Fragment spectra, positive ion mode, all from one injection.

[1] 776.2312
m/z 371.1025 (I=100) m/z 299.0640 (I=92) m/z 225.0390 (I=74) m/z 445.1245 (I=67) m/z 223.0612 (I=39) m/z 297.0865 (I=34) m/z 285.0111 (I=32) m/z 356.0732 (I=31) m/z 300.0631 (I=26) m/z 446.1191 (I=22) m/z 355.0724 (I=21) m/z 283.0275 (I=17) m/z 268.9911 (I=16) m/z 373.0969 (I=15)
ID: Reads as siloxane background ion. This scan alone may not settle the call. (p = 0.93). Retention 504 s.

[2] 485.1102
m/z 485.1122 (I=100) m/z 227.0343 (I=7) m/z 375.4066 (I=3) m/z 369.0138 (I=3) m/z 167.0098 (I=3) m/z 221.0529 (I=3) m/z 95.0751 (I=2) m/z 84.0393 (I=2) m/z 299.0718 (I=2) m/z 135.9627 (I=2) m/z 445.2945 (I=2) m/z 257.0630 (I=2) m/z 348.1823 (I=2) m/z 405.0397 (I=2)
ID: Ion formula probably C23H21F3N2NaO3S+. Another ion of the same compound would help confirm this. Retention 356 s.

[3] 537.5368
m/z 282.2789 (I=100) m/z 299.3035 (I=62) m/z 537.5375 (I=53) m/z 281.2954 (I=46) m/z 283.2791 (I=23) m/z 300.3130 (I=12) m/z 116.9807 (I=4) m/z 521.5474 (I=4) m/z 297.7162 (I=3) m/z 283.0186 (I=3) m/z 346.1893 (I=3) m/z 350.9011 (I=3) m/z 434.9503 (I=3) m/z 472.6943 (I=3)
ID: Tentatively N-[2-(hexadecanoylamino)ethyl]hexadecanamide, CCCCCCCCCCCCCCCC(=O)NCCNC(=O)CCCCCCCCCCCCCCC or a related isomer (C34H68N2O2, [M+H]+). Class: Fatty Acyls. This scan alone may not settle the call. (p = 0.63). Retention 447 s.
Structure candidates for C34H68N2O2 [M+H]+, most likely first: 63% N-[2-(hexadecanoylamino)ethyl]hexadecanamide, CCCCCCCCCCCCCCCC(=O)NCCNC(=O)CCCCCCCCCCCCCCC; 37% not listed
Peaks: 281.2954 = C18H37N2+; 282.2789 = C18H36NO+; 299.3035 = C18H39N2O+; 537.5375 = precursor

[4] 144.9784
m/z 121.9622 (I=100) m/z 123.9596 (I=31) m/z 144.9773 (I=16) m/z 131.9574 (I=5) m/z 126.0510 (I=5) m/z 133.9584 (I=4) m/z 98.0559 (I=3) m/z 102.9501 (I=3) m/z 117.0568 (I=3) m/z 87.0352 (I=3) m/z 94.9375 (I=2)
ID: Reads as inorganic or metal-containing ion. (p = 0.80). Retention 518 s.

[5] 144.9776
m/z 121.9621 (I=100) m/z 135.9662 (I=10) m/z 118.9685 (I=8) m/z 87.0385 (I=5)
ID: Reads as inorganic or metal-containing ion. This scan alone may not settle the call. (p = 0.76). Retention 487 s.

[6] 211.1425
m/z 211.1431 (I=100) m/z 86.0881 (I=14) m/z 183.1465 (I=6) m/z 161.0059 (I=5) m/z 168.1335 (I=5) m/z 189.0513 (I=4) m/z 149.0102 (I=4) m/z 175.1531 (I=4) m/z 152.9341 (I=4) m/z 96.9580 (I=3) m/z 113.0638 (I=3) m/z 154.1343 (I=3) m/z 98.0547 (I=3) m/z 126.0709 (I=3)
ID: Ion formula probably C11H19N2O2+. This scan alone may not settle the call. Retention 349 s.

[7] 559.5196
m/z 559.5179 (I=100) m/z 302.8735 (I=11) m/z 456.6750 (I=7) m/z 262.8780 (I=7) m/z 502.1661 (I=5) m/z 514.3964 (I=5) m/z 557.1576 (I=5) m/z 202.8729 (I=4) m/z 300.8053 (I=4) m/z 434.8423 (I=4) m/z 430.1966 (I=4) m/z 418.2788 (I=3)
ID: Ion formula probably C34H68N2NaO2+. Another ion of the same compound would help confirm this. Retention 454 s.

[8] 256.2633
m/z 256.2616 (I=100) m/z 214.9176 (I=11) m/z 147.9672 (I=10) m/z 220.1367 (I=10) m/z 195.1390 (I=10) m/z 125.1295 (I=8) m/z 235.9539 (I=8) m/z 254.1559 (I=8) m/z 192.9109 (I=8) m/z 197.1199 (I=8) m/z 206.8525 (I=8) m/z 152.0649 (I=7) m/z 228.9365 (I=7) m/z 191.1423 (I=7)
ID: Ion formula probably C16H34NO+. This scan alone may not settle the call. Retention 369 s.

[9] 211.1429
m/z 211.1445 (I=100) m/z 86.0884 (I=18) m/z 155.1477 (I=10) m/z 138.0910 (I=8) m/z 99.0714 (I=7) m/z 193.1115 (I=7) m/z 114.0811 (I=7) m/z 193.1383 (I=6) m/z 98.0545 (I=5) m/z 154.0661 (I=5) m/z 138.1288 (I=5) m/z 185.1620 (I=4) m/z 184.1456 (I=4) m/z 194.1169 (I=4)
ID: Ion formula probably C11H19N2O2+. This scan alone may not settle the call. Retention 494 s.

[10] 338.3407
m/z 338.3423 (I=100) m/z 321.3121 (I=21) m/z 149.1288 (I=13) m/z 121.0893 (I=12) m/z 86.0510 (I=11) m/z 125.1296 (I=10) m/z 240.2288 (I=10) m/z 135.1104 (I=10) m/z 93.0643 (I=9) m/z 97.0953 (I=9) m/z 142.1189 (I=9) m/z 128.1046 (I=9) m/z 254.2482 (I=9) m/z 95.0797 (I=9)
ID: Ion formula probably C22H44NO+. Retention 466 s.

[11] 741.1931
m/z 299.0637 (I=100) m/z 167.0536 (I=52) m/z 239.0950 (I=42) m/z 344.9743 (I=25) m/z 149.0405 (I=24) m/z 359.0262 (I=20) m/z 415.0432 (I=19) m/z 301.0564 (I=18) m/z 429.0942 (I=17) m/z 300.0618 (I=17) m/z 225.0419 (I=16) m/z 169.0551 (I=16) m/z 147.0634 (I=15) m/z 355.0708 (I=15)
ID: Reads as siloxane background ion. (p = 0.95). Retention 505 s.

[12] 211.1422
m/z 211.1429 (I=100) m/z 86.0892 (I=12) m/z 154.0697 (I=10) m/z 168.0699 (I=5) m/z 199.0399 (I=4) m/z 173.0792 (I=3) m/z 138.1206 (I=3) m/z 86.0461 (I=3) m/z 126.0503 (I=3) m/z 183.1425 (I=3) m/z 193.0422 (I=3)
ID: Composition C11H19N2O2+; not identified further. This scan alone may not settle the call. Retention 399 s.

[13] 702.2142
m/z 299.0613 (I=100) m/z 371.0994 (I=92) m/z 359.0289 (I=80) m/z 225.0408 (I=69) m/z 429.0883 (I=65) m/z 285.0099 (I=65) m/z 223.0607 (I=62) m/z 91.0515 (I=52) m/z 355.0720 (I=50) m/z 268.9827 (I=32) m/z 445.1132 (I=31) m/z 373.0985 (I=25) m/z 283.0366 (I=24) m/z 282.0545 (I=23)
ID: Reads as siloxane background ion. This scan alone may not settle the call. (p = 0.93). Retention 476 s.

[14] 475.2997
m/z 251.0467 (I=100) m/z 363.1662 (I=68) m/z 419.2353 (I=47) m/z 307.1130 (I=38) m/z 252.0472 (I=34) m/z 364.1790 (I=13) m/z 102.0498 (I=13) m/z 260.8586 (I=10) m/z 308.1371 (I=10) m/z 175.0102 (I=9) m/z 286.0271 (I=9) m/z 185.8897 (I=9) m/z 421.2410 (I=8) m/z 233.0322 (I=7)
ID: Composition C28H44O4P+; not identified further. This scan alone may not settle the call. Retention 392 s.

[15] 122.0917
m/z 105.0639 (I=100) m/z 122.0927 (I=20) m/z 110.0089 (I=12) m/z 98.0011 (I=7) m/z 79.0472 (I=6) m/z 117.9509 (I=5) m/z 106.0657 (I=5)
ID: Composition C3H12N3O2+; not identified further. This scan alone may not settle the call. Retention 438 s.

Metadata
Source given for the study: Homo sapiens
Instrument: maXis
Sample metadata: method: C18 reverse phase, positive ESI, maXis Impact HD; material: culture supernatant; strain: Enterococcus faecalis TX0104; setting: aerobic; extract: SPE, 100% methanol elution; medium: tryptic soy broth
Dataset: HMP cultures full set
Repository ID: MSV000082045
